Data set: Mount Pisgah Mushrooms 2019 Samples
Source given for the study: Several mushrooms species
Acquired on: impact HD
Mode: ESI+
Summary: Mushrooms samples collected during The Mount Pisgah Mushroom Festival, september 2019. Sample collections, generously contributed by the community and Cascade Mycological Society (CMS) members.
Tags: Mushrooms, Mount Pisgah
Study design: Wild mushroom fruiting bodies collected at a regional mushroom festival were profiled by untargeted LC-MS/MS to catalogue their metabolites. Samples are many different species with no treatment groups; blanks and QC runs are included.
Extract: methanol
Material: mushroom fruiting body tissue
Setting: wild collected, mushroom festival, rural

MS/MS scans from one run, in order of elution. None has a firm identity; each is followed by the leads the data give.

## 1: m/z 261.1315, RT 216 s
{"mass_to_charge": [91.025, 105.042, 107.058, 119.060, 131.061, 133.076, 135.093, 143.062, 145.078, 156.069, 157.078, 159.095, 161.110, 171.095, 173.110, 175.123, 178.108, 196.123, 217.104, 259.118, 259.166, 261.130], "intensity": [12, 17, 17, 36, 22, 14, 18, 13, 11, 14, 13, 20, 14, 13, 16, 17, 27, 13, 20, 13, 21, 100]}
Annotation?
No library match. No formula scored well. By mass alone: 119.060 C7H7N2+.

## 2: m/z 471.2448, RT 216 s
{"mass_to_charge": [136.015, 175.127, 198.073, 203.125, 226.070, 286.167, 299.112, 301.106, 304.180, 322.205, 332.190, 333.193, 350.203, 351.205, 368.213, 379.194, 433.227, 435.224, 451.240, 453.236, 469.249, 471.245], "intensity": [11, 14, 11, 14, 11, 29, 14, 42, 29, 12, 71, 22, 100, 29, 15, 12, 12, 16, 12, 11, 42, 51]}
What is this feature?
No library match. No formula scored well. Precursor loses 2 H2O to 435.224.

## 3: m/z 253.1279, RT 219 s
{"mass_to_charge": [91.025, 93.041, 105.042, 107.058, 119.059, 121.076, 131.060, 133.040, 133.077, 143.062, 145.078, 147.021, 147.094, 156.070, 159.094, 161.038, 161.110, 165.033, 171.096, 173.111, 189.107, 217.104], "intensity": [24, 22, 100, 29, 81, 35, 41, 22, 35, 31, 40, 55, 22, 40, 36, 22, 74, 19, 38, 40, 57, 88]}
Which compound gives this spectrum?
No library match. No formula scored well. By mass alone: 121.076 C7H9N2+.

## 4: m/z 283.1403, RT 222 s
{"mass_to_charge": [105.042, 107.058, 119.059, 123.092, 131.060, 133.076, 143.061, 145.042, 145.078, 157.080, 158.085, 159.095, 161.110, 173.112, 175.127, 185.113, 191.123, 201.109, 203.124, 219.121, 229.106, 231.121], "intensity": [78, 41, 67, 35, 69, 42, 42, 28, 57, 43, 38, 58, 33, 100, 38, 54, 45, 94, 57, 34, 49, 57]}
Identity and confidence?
Best ion formula, uncertain: C12H19N4O4+. This ion alone may not settle the call.

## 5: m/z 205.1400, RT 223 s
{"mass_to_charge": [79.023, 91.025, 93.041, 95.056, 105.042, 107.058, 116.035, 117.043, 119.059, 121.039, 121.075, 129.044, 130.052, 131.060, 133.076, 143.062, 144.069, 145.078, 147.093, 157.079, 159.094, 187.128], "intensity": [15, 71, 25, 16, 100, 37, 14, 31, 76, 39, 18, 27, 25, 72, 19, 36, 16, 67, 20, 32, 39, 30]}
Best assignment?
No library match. No formula scored well. Precursor loses H2O to 187.128.

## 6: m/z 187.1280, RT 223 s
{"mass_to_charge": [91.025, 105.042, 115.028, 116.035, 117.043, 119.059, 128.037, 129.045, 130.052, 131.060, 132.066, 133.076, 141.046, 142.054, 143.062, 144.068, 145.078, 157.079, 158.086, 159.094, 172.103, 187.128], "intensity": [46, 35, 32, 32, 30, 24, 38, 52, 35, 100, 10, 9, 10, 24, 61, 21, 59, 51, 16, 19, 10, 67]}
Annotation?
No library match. No formula scored well.

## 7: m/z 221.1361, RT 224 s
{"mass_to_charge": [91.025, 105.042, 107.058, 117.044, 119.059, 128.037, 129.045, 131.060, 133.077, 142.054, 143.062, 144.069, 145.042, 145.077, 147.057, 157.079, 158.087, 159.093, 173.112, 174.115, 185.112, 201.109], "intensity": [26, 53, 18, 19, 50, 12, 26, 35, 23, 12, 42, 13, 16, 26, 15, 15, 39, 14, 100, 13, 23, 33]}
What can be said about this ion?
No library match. No formula scored well.

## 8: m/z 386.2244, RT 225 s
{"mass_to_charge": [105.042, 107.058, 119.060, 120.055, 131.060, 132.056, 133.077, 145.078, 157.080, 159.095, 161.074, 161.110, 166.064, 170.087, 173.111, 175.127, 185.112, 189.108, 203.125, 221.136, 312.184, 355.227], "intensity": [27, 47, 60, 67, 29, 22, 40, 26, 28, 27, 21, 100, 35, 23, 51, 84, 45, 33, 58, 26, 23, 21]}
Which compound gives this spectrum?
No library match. No formula scored well. By mass alone: 132.056 C7H6N3+, 120.055 C6H6N3+, 119.060 C7H7N2+.

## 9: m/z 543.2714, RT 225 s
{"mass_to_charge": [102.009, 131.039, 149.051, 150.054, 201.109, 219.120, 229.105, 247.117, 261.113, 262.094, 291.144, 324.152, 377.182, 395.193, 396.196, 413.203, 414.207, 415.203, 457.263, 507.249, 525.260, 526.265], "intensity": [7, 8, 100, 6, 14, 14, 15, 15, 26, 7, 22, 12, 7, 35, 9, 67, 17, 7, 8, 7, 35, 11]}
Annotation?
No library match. Candidate ion formulas, none certain: C21H43N4O10S+ 0.23. Precursor loses H2O to 525.260.

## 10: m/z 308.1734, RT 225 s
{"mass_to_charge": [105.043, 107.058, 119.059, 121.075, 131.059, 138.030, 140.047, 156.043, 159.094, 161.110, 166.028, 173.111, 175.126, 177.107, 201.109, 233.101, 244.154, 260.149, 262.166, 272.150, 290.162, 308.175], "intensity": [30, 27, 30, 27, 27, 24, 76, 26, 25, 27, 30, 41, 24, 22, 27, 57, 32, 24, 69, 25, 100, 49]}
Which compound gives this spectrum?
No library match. No formula scored well. Precursor loses H2O to 290.162.

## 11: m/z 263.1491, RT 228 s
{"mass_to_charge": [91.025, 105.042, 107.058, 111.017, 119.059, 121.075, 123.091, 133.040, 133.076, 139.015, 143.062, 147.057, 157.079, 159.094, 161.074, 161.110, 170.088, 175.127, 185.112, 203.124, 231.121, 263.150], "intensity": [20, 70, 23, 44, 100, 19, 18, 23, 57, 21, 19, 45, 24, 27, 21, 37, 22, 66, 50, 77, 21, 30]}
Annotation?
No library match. No formula scored well. Precursor loses CH4O to 231.121. By mass alone: 123.091 C7H11N2+, 121.075 C7H9N2+.

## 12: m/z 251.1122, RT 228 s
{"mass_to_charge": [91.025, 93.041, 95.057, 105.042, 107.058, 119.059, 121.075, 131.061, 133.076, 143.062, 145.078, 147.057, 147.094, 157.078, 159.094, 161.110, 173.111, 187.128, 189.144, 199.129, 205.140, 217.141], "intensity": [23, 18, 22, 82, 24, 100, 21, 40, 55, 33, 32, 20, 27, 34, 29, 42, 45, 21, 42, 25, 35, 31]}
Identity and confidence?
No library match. No formula scored well. By mass alone: 121.075 C7H9N2+.

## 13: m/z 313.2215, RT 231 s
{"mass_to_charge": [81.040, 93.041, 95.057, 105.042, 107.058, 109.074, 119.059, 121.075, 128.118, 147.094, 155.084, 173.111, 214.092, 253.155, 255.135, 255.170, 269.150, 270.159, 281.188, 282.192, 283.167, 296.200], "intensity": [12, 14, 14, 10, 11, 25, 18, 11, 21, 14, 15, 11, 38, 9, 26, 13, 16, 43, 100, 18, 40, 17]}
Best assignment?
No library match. No formula scored well. By mass alone: 128.118 C6H14N3+, 121.075 C7H9N2+.

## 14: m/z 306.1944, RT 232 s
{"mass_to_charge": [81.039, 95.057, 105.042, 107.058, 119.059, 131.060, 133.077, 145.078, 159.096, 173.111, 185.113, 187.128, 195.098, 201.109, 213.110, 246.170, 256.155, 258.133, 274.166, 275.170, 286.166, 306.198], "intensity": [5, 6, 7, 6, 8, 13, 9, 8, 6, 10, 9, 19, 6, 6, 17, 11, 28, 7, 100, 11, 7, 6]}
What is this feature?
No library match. No formula scored well. Precursor loses CH4O to 274.166.

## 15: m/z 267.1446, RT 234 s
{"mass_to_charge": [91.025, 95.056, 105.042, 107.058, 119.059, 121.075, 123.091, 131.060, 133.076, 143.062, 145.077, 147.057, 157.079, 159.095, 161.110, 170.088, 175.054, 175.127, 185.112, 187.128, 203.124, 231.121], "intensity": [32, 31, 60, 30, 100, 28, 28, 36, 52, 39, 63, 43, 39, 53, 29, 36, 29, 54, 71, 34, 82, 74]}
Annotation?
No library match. No formula scored well. By mass alone: 123.091 C7H11N2+, 121.075 C7H9N2+.

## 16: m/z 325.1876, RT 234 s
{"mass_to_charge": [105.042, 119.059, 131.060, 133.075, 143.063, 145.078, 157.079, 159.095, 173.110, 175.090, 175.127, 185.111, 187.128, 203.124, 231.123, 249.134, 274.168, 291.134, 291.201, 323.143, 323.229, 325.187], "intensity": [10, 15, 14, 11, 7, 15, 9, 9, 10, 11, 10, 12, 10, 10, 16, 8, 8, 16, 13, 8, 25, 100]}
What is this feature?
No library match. No formula scored well.

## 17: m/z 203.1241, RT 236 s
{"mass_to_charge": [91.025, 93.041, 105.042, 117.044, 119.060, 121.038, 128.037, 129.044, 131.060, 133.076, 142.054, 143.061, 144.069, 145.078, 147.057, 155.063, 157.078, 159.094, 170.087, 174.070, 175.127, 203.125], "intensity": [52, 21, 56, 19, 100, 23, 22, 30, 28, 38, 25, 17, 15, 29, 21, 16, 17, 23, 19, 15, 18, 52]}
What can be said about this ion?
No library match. No formula scored well.

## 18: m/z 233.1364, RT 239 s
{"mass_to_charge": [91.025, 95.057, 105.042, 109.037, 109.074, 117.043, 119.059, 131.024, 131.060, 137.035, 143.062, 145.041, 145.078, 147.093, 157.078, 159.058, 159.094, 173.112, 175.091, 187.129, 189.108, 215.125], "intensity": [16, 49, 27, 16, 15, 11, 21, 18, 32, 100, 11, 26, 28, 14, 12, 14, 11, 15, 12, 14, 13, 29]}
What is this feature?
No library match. No formula scored well. Precursor loses H2O to 215.125.

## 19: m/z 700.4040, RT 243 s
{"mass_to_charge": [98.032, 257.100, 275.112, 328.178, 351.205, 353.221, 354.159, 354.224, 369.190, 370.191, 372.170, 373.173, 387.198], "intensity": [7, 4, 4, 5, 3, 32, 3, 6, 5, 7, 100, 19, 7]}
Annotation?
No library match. Candidate ion formulas, none certain: C37H59NNaO10+ 0.09.

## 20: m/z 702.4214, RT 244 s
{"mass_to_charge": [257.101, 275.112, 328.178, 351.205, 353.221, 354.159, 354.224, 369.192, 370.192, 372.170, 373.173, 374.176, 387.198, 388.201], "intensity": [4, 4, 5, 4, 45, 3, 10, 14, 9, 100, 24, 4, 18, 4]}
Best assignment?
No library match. No formula scored well.

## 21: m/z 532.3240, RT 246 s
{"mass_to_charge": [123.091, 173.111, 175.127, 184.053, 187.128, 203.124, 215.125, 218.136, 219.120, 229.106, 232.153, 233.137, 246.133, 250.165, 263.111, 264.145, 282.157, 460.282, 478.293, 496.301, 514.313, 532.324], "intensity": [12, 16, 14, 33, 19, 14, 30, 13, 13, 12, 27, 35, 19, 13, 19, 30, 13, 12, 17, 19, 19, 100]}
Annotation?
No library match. No formula scored well. Precursor loses H2O to 514.313, 2 H2O to 496.301, 3 H2O to 478.293.

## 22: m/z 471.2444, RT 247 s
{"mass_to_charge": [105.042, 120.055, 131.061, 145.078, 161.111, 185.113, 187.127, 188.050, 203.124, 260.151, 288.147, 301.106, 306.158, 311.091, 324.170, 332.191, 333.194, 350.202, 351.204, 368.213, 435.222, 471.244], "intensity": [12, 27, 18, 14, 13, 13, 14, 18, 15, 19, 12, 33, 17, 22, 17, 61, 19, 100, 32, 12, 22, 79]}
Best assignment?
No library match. No formula scored well. Precursor loses 2 H2O to 435.222. By mass alone: 120.055 C6H6N3+.
